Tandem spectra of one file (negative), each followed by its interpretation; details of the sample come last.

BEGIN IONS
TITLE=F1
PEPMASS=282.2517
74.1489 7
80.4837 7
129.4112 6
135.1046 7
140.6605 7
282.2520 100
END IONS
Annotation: Tentative composition C18H33O2-. What was isolated is the M+1 isotope of that ion. Eluted at 24.9 min. CE 30.

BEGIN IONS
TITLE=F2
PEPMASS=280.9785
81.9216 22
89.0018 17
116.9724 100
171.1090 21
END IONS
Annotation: Likely inorganic or metal-containing ion. The spectrum may be mixed. Eluted at 24.9 min. CE 30.

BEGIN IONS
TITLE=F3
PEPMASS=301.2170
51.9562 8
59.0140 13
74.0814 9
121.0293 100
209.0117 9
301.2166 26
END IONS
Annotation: C20H29O2-; most likely C20H30O2 as [M-H]-. No structure assigned. The spectrum may be mixed. Eluted at 24.9 min. CE 30.
Peak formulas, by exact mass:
- 59.0140 = C2H3O2-
- 121.0293 = C7H5O2-
- 301.2166 = C20H29O2- precursor

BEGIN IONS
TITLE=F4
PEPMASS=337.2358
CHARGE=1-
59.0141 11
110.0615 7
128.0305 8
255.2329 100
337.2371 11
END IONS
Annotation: C18H34NaO4-; most likely C17H34O2 as [M-H+HCOONa]-. No structure assigned. This ion alone may not settle the call. Eluted at 24.9 min. CE 30.
Peak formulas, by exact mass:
- 59.0141 = C2H3O2-
- 255.2329 = C16H31O2-
- 337.2371 = C18H34NaO4- precursor

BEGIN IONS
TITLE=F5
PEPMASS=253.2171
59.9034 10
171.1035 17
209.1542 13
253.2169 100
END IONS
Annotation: Tentative composition C16H29O2-. Eluted at 24.9 min. CE 30.

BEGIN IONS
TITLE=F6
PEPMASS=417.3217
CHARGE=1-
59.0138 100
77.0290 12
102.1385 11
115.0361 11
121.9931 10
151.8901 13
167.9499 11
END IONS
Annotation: Tentative composition C23H45O6-. Eluted at 24.9 min. CE 30.
Peak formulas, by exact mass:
- 59.0138 = C2H3O2-

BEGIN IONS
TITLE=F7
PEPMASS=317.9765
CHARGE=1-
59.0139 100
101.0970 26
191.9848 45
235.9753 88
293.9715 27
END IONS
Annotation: Reads as salt cluster ion (C6H11NO8PNaK-). This scan alone may not settle the call. Eluted at 24.9 min. CE 30.

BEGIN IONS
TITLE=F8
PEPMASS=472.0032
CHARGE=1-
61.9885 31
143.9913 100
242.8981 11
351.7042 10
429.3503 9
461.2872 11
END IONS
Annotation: Tentative formulas, best first: C13H14NO16S-, score 0.44. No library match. Eluted at 24.9 min. CE 30.

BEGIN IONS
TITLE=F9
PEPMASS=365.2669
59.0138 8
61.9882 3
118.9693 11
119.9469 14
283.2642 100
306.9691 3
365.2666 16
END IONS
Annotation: Tentative composition C20H38NaO4-. This ion alone may not settle the call. Eluted at 24.9 min. CE 30.
Peak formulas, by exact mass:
- 59.0138 = C2H3O2-
- 283.2642 = C18H35O2-
- 365.2666 = C20H38NaO4- precursor

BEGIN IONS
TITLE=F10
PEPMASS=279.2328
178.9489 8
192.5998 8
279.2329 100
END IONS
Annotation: The ion is C18H31O2-. This scan alone may not settle the call. Eluted at 24.9 min. CE 30.

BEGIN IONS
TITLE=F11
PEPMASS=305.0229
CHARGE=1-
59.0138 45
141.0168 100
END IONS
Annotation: Reads as salt cluster ion (C8H12O8Na3-). This scan alone may not settle the call. Eluted at 24.9 min. CE 30.

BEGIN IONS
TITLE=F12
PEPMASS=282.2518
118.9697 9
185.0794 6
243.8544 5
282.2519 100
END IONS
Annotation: Tentative composition C18H33O2-. What was isolated is the M+1 isotope of that ion. Eluted at 24.9 min. CE 30.

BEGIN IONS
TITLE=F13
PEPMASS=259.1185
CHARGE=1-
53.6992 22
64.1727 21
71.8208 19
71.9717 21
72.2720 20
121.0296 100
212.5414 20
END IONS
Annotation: Tentative composition C12H19O6-. This scan alone may not settle the call. Some main peaks are unassigned, so the spectrum may be mixed. Eluted at 24.9 min. CE 30.

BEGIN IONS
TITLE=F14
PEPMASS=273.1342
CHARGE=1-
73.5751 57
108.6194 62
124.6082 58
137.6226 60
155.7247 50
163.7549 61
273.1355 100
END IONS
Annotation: Tentative composition C13H21O6-. This scan alone may not settle the call. Some main peaks are unassigned, so the spectrum may be mixed. Eluted at 25.0 min. CE 30.

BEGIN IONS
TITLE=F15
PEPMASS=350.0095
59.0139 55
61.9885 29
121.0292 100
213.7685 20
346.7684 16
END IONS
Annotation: No formula scored well. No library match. Eluted at 25.0 min. CE 30.

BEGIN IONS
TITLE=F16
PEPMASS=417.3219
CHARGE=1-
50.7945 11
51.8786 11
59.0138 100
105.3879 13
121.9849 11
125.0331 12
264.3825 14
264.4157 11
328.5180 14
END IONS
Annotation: The ion is C23H45O6-. Eluted at 25.0 min. CE 30.
Peak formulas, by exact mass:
- 59.0138 = C2H3O2-

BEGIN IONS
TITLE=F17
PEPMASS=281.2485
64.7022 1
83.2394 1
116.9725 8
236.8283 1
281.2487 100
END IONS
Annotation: Tentative composition C18H33O2-. This scan alone may not settle the call. Eluted at 25.0 min. CE 30.

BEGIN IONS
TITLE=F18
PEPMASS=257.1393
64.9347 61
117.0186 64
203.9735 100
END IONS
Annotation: Tentative composition C13H21O5-. The spectrum may be mixed. Eluted at 25.0 min. CE 30.

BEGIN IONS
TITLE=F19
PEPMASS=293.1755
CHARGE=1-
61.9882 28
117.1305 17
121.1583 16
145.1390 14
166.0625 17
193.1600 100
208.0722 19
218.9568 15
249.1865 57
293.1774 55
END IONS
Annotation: The ion is C17H25O4-. This scan alone may not settle the call. Eluted at 25.0 min. CE 30.
Peak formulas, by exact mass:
- 193.1600 = C13H21O-
- 249.1865 = C16H25O2-
- 293.1774 = C17H25O4- precursor

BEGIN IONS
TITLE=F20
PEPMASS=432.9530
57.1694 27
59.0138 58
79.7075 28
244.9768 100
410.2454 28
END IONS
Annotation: Likely inorganic or metal-containing ion. This scan alone may not settle the call. Eluted at 25.0 min. CE 30.

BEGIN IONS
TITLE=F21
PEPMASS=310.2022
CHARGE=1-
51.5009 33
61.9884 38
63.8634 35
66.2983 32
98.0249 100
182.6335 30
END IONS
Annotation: Tentative composition C17H28NO4-. This scan alone may not settle the call. Eluted at 25.0 min. CE 30.
Peak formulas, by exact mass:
- 98.0249 = C4H4NO2-

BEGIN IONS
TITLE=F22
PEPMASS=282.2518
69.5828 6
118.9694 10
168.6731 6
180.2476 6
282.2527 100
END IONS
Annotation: Tentative composition C18H33O2-. What was isolated is the M+1 isotope of that ion. Eluted at 25.0 min. CE 30.

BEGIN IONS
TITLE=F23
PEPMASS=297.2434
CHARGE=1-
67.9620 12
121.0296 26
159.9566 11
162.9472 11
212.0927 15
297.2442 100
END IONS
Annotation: Tentative composition C18H33O3-. This scan alone may not settle the call. The spectrum may be mixed. Eluted at 25.0 min. CE 30.

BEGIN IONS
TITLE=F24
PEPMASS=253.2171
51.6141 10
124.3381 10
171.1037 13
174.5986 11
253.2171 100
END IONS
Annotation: Tentative composition C16H29O2-. This scan alone may not settle the call. Eluted at 25.1 min. CE 30.

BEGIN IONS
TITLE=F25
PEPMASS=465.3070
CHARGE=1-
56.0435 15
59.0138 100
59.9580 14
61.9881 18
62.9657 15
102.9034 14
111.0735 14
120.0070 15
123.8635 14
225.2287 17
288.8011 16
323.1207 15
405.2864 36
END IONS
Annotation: Neutral losses: C2H4O2 to 405.2864. Tentative formulas, best first: C23H45O9-, score 0.19. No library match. Eluted at 25.1 min. CE 30.

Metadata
Organism: Caenorhabditis elegans
Instrument: Thermo Orbitrap ID-X Tribrid
Method: negative mode lipidomics, C18
Material: whole worms (day 1 adults)
Time: day 1 adult
Genotype: wild type
Medium: NGM plates with OP50, 51 mM NaCl
Run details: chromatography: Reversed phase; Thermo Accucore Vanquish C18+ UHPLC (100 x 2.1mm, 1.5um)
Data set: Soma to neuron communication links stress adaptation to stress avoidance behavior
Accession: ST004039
